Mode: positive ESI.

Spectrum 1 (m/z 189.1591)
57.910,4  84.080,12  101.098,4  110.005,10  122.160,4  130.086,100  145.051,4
Composition C9H21N2O2+; not identified further. Class: Carboxylic acids and derivatives. A better scan would help confirm this. Retention time: 21.2 min.
Assigned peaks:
- 84.080 C5H10N+
- 130.086 C6H12NO2+ loss of C3H9N

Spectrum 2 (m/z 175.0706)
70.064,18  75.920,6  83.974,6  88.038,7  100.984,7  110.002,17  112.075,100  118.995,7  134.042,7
Likely formula C6H10N2O4 ([M+H]+, ion C6H11N2O4+). Retention time: 11.2 min.

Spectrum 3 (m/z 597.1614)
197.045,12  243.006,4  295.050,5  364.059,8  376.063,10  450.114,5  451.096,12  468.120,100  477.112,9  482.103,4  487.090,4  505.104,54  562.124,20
Neutral losses: H2O + NH3 to 562.124, C5H7NO3 to 468.120. Retention time: 14.4 min.

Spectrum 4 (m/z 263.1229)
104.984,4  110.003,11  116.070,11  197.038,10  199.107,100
Tentative composition C10H19N2O6+. Retention time: 13.6 min.
Assigned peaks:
- 116.070 C5H10NO2+
- 199.107 C9H15N2O3+ loss of CH2O2 + H2O
Chance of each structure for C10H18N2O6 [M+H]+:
- ornaline, NCCCC(NC(CCC(=O)O)C(=O)O)C(=O)O 0.50
- not listed 0.50

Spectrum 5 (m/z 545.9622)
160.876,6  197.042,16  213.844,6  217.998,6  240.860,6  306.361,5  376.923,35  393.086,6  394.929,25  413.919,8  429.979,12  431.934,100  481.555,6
Likely inorganic or metal-containing ion. Retention time: 16.4 min.

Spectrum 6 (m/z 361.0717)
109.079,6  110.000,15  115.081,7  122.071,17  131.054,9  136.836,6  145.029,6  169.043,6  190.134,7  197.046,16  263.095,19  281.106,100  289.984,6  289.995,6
Neutral losses: HPO3 to 281.106, H3PO4 to 263.095. Retention time: 8.2 min.

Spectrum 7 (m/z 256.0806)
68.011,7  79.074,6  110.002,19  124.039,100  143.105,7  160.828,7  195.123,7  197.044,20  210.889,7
Likely formula C11H13NO6 ([M+H]+, ion C11H14NO6+). A better scan would help confirm this. Retention time: 11.4 min.
Assigned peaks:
- 124.039 C6H6NO2+
Chance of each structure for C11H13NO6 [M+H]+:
- ribosylnicotinic acid, O=C([O-])c1ccc[n+](C2OC(CO)C(O)C2O)c1 0.42
- O=C([O-])c1ccc[n+](C2OCC(O)C(O)C2O)c1 0.09
- O=C(OC1OC(CO)C(O)C1O)c1cccnc1 0.06
- not listed 0.43

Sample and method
Sample origin: Schizosaccharomyces pombe
Acquired on: LTQ Orbitrap Classic (Thermo Scientific)
Preparation in this study: Cell extracts analysed by HILIC (ZIC-pHILIC 150x2.1 mm, 5 um) on an LTQ Orbitrap with electrospray, positive mode, m/z 100-1000.
Material: cell extract
Project: MetaboLights MTBLS316 - GNPS Specific biomarkers for stochastic division patterns and starvation-induced quiescence under limited glucose levels in fission yeast
Accession: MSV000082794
